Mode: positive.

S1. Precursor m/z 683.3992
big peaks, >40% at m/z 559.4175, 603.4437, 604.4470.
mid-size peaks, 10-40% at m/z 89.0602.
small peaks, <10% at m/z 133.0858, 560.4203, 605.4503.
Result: C31H64NaO12S+; most likely C31H64O12S as [M+Na]+. No structure assigned. Confidence 0.81. It comes off at 376 s.
Structure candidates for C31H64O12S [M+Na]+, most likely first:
CCCCCCCCCCCCCCCOCCOCCOCCOCCOCCOCCOCCOCCOS(=O)(=O)O (in silico) (0.21)
not listed (0.79)
Peak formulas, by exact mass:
89.0602 C4H9O2+
133.0858 C6H13O3+
559.4175 C29H60NaO8+ loss of C2H4O4S
603.4437 C31H64NaO9+ loss of SO3

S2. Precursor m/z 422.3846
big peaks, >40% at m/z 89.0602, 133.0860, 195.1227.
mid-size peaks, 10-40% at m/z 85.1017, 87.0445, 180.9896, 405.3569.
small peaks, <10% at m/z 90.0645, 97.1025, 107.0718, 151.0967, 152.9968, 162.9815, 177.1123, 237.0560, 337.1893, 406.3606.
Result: Tentatively 2-[2-[2-(2-pentadecoxyethoxy)ethoxy]ethoxy]ethanol, CCCCCCCCCCCCCCCOCCOCCOCCOCCO or a related isomer (C23H48O5, [M+NH4]+). Class: Organooxygen compounds. Confidence 0.53. It comes off at 377 s.
Structure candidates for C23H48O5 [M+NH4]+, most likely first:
2-[2-[2-(2-pentadecoxyethoxy)ethoxy]ethoxy]ethanol, CCCCCCCCCCCCCCCOCCOCCOCCOCCO (0.53)
not listed (0.47)
Peak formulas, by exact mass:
85.1017 C6H13+
87.0445 C4H7O2+
151.0967 C6H15O4+
195.1227 C8H19O5+
405.3569 C23H49O5+ loss of NH3

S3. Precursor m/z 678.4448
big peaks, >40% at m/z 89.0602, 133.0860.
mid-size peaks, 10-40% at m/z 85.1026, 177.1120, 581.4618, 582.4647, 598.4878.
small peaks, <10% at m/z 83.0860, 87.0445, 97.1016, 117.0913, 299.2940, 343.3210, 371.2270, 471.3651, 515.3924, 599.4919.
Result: C31H68NO12S+; most likely C31H64O12S as [M+NH4]+. No structure assigned. Confidence 0.78. It comes off at 377 s.
Structure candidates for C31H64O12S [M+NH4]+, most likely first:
CCCCCCCCCCCCCCCOCCOCCOCCOCCOCCOCCOCCOCCOS(=O)(=O)O (in silico) (0.17)
not listed (0.83)
Peak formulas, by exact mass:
83.0860 C6H11+
87.0445 C4H7O2+
89.0602 C4H9O2+
97.1016 C7H13+
117.0913 C6H13O2+
133.0860 C6H13O3+
177.1120 C8H17O4+
299.2940 C19H39O2+
343.3210 C21H43O3+
515.3924 C29H55O7+ loss of C2H13NO5S
581.4618 C31H65O9+ loss of H3NO3S

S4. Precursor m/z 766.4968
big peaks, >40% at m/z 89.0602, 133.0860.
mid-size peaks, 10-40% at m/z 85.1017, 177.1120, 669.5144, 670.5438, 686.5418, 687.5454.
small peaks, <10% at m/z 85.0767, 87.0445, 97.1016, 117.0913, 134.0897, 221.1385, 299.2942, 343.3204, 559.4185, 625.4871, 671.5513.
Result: Mass differences fit SO3 to 686.5418. Fragments with one fitting formula: 133.0860 C6H13O3+, 117.0913 C6H13O2+, 97.1016 C7H13+, 89.0602 C4H9O2+, 87.0445 C4H7O2+, 85.1017 C6H13+. Commonly read as 133.0860 (polyethylene glycol unit), 89.0602 (polyethylene glycol unit), though other structures fit. No confident formula. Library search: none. It comes off at 378 s.

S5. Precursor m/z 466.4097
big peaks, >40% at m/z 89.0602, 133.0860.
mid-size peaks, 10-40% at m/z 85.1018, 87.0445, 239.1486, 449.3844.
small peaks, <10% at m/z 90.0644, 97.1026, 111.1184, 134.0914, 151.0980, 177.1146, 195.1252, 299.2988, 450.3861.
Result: Tentatively CCCCCCCCCCCCCCCOCCOCCOCCOCCOCCO or a related isomer (C25H52O6, [M+NH4]+). Class: Organooxygen compounds. Confidence 0.54. It comes off at 378 s.
Structure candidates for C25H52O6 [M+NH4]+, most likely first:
CCCCCCCCCCCCCCCOCCOCCOCCOCCOCCO (0.54)
not listed (0.46)
Peak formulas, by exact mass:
85.1018 C6H13+
87.0445 C4H7O2+
239.1486 C10H23O6+
449.3844 C25H53O6+ loss of NH3

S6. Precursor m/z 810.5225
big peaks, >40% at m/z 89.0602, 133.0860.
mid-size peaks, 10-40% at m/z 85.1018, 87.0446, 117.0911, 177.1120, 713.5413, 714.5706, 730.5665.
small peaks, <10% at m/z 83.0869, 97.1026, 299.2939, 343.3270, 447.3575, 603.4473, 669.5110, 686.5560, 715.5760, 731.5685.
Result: Mass differences fit SO3 to 730.5665. Fragments with one fitting formula: 133.0860 C6H13O3+, 117.0911 C6H13O2+, 89.0602 C4H9O2+, 87.0446 C4H7O2+, 85.1018 C6H13+. Commonly read as 133.0860 (polyethylene glycol unit), 89.0602 (polyethylene glycol unit), though other structures fit. No confident formula. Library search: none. It comes off at 378 s.

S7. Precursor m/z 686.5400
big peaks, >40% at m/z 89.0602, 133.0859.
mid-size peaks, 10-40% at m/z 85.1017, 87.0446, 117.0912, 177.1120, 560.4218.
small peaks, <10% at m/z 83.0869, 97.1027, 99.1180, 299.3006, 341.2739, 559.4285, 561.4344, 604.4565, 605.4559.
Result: Tentatively CCCCCCCCCCCCCCCOCCOCCOCCOCCOCCOCCOCCOCCOCCOCCO or a related isomer (C35H72O11, [M+NH4]+). Confidence 0.61. It comes off at 379 s.
Structure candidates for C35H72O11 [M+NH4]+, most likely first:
CCCCCCCCCCCCCCCOCCOCCOCCOCCOCCOCCOCCOCCOCCOCCO (0.61)
not listed (0.39)
Peak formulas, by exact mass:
85.1017 C6H13+
87.0446 C4H7O2+
89.0602 C4H9O2+
117.0912 C6H13O2+
133.0859 C6H13O3+
177.1120 C8H17O4+

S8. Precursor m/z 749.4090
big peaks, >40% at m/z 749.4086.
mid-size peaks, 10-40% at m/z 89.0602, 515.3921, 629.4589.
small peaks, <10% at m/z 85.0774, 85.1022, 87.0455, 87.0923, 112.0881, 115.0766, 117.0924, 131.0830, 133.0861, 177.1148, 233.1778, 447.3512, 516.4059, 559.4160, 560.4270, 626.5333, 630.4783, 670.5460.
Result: Fragments with one fitting formula: 133.0861 C6H13O3+, 89.0602 C4H9O2+, 87.0923 C4H11N2+. Commonly read as 133.0861 (polyethylene glycol unit), 89.0602 (polyethylene glycol unit), though other structures fit. No confident formula. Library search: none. It comes off at 379 s.

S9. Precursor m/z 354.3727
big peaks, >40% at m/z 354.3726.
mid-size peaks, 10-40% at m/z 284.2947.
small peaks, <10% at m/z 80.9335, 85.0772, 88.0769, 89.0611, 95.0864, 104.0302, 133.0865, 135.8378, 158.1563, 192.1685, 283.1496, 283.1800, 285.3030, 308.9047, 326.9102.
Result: [M+H]+ of C23H47NO; probably amylamine-C18:0, CCCCCCCCCCCCCCCCCC(=O)NCCCCC or a near isomer. Confidence 0.79. It comes off at 381 s.
Structure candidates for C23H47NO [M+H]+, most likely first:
N-(3-methylbutyl)octadecanamide, CCCCCCCCCCCCCCCCCC(=O)NCCC(C)C (0.07)
amylamine-C18:0, CCCCCCCCCCCCCCCCCC(=O)NCCCCC (0.05)
CCCCCCCCCCCCCCCCCC(=O)NCC(C)CC (in silico) (0.04)
not listed (0.84)
Peak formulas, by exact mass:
95.0864 C7H11+
284.2947 C18H38NO+ loss of C5H10
354.3726 C23H48NO+ precursor

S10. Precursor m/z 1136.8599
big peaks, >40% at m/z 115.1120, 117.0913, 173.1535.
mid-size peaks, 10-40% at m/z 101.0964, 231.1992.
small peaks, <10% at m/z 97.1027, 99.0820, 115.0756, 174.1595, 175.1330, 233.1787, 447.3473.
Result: Fragments with one fitting formula: 117.0913 C6H13O2+, 115.1120 C7H15O+, 115.0756 C6H11O2+, 101.0964 C6H13O+. No confident formula. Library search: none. It comes off at 382 s.

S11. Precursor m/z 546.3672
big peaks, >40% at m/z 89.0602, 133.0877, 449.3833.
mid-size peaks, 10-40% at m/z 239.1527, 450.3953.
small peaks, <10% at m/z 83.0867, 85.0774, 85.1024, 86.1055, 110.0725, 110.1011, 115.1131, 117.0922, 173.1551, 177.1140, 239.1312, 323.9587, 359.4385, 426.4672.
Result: Composition C25H56NO9S+; not identified further. Class: Organic sulfuric acids and derivatives. A better scan would help confirm this. Confidence 0.91. It comes off at 383 s.
Peak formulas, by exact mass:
89.0602 C4H9O2+
239.1312 C10H23O4S+
239.1527 C13H21NO3+•
449.3833 C25H53O6+ loss of H3NO3S

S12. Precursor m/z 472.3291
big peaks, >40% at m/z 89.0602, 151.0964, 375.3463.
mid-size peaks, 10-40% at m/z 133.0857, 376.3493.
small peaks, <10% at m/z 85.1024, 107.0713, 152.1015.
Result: Tentatively 2-[2-(2-hexadecoxyethoxy)ethoxy]ethyl hydrogen sulfate, CCCCCCCCCCCCCCCCOCCOCCOCCOS(=O)(=O)O or a related isomer (C22H46O7S, [M+NH4]+). Class: Organic sulfuric acids and derivatives. Confidence 0.65. It comes off at 386 s.
Structure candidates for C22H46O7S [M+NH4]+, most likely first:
2-[2-(2-hexadecoxyethoxy)ethoxy]ethyl hydrogen sulfate, CCCCCCCCCCCCCCCCOCCOCCOCCOS(=O)(=O)O (0.65)
not listed (0.35)
Peak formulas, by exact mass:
89.0602 C4H9O2+
107.0713 C4H11O3+
133.0857 C6H13O3+
151.0964 C6H15O4+
375.3463 C22H47O4+ loss of H3NO3S

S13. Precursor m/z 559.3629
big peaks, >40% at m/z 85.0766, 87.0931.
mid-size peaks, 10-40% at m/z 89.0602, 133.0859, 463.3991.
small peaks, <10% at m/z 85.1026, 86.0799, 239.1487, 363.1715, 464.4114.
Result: Fragments with one fitting formula: 133.0859 C6H13O3+, 89.0602 C4H9O2+, 85.0766 C4H9N2+. Commonly read as 133.0859 (polyethylene glycol unit), 89.0602 (polyethylene glycol unit), though other structures fit. No confident formula. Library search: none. It comes off at 387 s.

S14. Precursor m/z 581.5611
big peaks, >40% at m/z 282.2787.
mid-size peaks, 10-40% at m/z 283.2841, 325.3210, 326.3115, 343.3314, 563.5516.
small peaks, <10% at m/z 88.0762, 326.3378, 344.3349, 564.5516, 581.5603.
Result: Tentatively CCCCCCCCCCCCCCCC(=O)NCCN(CCO)C(=O)CCCCCCCCCCCCCCC or a related isomer (C36H72N2O3, [M+H]+). Class: Fatty Acyls. Confidence 0.58. It comes off at 388 s.
Structure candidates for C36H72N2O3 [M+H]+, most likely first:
CCCCCCCCCCCCCCCC(=O)NCCN(CCO)C(=O)CCCCCCCCCCCCCCC (0.58)
not listed (0.42)
Peak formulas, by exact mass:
88.0762 C4H10NO+
282.2787 C18H36NO+
325.3210 C20H41N2O+
343.3314 C20H43N2O2+
563.5516 C36H71N2O2+ loss of H2O
581.5603 C36H73N2O3+ precursor

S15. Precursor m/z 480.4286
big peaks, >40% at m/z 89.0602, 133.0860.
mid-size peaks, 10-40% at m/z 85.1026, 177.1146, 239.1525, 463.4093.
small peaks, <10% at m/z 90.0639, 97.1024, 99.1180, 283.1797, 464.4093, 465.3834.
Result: Fragments with one fitting formula: 133.0860 C6H13O3+, 89.0602 C4H9O2+. Commonly read as 133.0860 (polyethylene glycol unit), 89.0602 (polyethylene glycol unit), though other structures fit. No confident formula. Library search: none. It comes off at 389 s.

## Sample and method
Organism or sample type: Homo sapiens
MS platform: Q Exactive
Preparation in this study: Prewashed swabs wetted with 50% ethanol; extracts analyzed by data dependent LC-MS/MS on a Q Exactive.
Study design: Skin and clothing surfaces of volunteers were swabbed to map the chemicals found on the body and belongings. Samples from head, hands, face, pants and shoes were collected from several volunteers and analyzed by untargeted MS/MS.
Extract: 50% ethanol swab
Material: skin and surface swab
Title: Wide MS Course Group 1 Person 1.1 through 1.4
